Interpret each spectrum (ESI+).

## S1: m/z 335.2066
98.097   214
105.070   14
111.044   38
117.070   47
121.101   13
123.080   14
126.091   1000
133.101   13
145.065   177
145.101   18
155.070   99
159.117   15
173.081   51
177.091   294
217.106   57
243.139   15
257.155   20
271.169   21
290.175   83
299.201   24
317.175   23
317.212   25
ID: Ion C16H31O7+, likely [M+H]+ of C16H30O7; structure open. Much of the strong signal is not assigned to this ion. Retention 474 s.

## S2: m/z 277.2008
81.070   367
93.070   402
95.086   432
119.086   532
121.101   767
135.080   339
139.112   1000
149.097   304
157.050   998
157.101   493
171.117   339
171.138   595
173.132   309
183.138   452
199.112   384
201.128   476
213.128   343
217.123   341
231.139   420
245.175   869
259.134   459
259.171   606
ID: Best ion formula, uncertain: C14H29O5+. Confidence 0.59. Retention 484 s.
Peaks:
- 81.070 = C6H9+
- 93.070 = C7H9+
- 95.086 = C7H11+
- 119.086 = C9H11+
- 121.101 = C9H13+
- 135.080 = C9H11O+
- 139.112 = C9H15O+
- 149.097 = C10H13O+
- 171.138 = C10H19O2+
- 173.132 = C13H17+
- 183.138 = C11H19O2+
- 245.175 = C13H25O4+

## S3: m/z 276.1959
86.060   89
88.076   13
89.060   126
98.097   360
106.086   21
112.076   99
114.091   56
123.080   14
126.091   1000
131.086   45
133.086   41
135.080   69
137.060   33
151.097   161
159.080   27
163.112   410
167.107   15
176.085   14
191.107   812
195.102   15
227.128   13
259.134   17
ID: Best ion formula, uncertain: C17H26NO2+. Confidence 0.81. Retention 497 s.
Peaks:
- 86.060 = C4H8NO+
- 98.097 = C6H12N+
- 112.076 = C6H10NO+
- 114.091 = C6H12NO+
- 126.091 = C7H12NO+
- 131.086 = C10H11+
- 135.080 = C9H11O+
- 163.112 = C11H15O+
- 191.107 = C12H15O2+

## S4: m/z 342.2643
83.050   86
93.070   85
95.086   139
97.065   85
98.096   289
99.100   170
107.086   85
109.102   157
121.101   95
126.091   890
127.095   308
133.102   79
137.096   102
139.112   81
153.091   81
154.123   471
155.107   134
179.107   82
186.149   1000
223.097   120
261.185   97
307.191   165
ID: Best ion formula, uncertain: C19H36NO4+. Confidence 0.65. Retention 538 s.
Peaks:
- 83.050 = C5H7O+
- 93.070 = C7H9+
- 95.086 = C7H11+
- 97.065 = C6H9O+
- 98.096 = C6H12N+
- 107.086 = C8H11+
- 109.102 = C8H13+
- 121.101 = C9H13+
- 126.091 = C7H12NO+
- 133.102 = C10H13+
- 137.096 = C9H13O+
- 139.112 = C9H15O+
- 153.091 = C9H13O2+
- 154.123 = C9H16NO+
- 155.107 = C9H15O2+
- 179.107 = C11H15O2+
- 186.149 = C10H20NO2+
- 261.185 = C17H25O2+

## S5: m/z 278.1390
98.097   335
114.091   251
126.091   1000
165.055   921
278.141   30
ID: Ion C15H20NO4+, likely [M+H]+ of C15H19NO4; structure open. Confidence 0.80. Retention 539 s.
Peaks:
- 98.097 = C6H12N+
- 114.091 = C6H12NO+
- 126.091 = C7H12NO+
- 165.055 = C9H9O3+
- 278.141 = C15H20NO4+ precursor

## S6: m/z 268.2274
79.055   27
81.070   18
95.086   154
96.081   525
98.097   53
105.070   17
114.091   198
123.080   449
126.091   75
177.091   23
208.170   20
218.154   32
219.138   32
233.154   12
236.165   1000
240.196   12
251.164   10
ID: The ion is C16H30NO2+. Confidence 0.99. Retention 540 s.
Peaks:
- 95.086 = C7H11+
- 96.081 = C6H10N+
- 98.097 = C6H12N+
- 114.091 = C6H12NO+
- 123.080 = C8H11O+
- 126.091 = C7H12NO+

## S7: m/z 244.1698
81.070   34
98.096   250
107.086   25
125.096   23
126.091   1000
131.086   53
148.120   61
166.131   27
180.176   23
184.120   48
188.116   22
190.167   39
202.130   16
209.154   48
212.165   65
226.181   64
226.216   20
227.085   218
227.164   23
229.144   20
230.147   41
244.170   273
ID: Best ion formula, uncertain: C16H22NO+. Another ion of the same compound would help confirm this. Confidence 0.83. Retention 543 s.
Peaks:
- 98.096 = C6H12N+
- 126.091 = C7H12NO+
- 131.086 = C10H11+
- 244.170 = C16H22NO+ precursor

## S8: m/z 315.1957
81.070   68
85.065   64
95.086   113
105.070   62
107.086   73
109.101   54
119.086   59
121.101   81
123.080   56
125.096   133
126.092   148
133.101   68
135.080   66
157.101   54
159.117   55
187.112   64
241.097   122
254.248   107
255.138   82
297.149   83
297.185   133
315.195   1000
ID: The ion is C20H27O3+. Confidence 1.00. Retention 558 s.
Chance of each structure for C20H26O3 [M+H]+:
- 0.30 4-Oxoretinoic acid, CC(C=CC1=C(C)C(=O)CCC1(C)C)=CC=CC(C)=CC(=O)O
- 0.70 other
Peaks:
- 81.070 = C6H9+
- 85.065 = C5H9O+
- 95.086 = C7H11+
- 105.070 = C8H9+
- 107.086 = C8H11+
- 109.101 = C8H13+
- 119.086 = C9H11+
- 121.101 = C9H13+
- 123.080 = C8H11O+
- 125.096 = C8H13O+
- 133.101 = C10H13+
- 135.080 = C9H11O+
- 157.101 = C12H13+
- 159.117 = C12H15+
- 187.112 = C13H15O+
- 255.138 = C17H19O2+
- 297.185 = C20H25O2+
- 315.195 = C20H27O3+ precursor

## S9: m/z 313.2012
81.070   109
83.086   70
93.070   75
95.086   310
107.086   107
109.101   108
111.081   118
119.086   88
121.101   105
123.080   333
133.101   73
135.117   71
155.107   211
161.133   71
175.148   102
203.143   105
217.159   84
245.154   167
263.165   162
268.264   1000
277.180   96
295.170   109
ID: Best ion formula, uncertain: C17H29O5+. Confidence 0.57. Retention 569 s.
Peaks:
- 81.070 = C6H9+
- 83.086 = C6H11+
- 93.070 = C7H9+
- 95.086 = C7H11+
- 107.086 = C8H11+
- 109.101 = C8H13+
- 111.081 = C7H11O+
- 119.086 = C9H11+
- 121.101 = C9H13+
- 123.080 = C8H11O+
- 133.101 = C10H13+
- 135.117 = C10H15+
- 155.107 = C9H15O2+
- 161.133 = C12H17+
- 175.148 = C13H19+
- 203.143 = C14H19O+
- 217.159 = C15H21O+
- 245.154 = C16H21O2+
- 263.165 = C16H23O3+
- 277.180 = C17H25O3+

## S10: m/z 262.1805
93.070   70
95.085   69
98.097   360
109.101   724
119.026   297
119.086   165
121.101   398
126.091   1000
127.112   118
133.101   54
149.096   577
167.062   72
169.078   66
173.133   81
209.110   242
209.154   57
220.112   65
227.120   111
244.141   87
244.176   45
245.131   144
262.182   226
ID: Ion C16H24NO2+, likely [M+H]+ of C16H23NO2; structure open. Confidence 0.83. Retention 574 s.
Peaks:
- 93.070 = C7H9+
- 95.085 = C7H11+
- 98.097 = C6H12N+
- 109.101 = C8H13+
- 119.086 = C9H11+
- 121.101 = C9H13+
- 126.091 = C7H12NO+
- 127.112 = C8H15O+
- 133.101 = C10H13+
- 149.096 = C10H13O+
- 173.133 = C13H17+
- 209.154 = C13H21O2+
- 262.182 = C16H24NO2+ precursor

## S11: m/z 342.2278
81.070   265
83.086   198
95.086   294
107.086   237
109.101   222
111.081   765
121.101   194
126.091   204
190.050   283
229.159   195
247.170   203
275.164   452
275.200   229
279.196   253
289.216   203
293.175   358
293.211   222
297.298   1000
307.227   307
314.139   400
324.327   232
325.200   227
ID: The ion is C18H32NO5+. Confidence 0.95. Retention 607 s.
Peaks:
- 81.070 = C6H9+
- 83.086 = C6H11+
- 95.086 = C7H11+
- 107.086 = C8H11+
- 109.101 = C8H13+
- 111.081 = C7H11O+
- 121.101 = C9H13+
- 229.159 = C16H21O+
- 247.170 = C16H23O2+
- 275.164 = C17H23O3+
- 279.196 = C17H27O3+
- 293.175 = C17H25O4+

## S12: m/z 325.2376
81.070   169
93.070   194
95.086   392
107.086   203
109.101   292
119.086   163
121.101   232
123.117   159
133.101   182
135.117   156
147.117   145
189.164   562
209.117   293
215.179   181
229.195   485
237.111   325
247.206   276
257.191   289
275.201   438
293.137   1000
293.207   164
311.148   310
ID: Ion C19H33O4+, likely [M+H]+ of C19H32O4; structure open. Confidence 0.84. Retention 626 s.
Peaks:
- 81.070 = C6H9+
- 93.070 = C7H9+
- 95.086 = C7H11+
- 107.086 = C8H11+
- 109.101 = C8H13+
- 119.086 = C9H11+
- 121.101 = C9H13+
- 123.117 = C9H15+
- 133.101 = C10H13+
- 135.117 = C10H15+
- 147.117 = C11H15+
- 189.164 = C14H21+
- 209.117 = C12H17O3+
- 215.179 = C16H23+
- 229.195 = C17H25+
- 247.206 = C17H27O+
- 257.191 = C18H25O+
- 275.201 = C18H27O2+

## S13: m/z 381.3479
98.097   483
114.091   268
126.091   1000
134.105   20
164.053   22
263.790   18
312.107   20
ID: Best ion formula, uncertain: C23H45N2O2+. Confidence 0.75. Retention 700 s.
Peaks:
- 98.097 = C6H12N+
- 114.091 = C6H12NO+
- 126.091 = C7H12NO+

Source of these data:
Source given for the study: environmental samples
MS platform: Q Exactive
This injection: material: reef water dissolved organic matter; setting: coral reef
Project: Moorea2021 Diel PearlJam Recharge
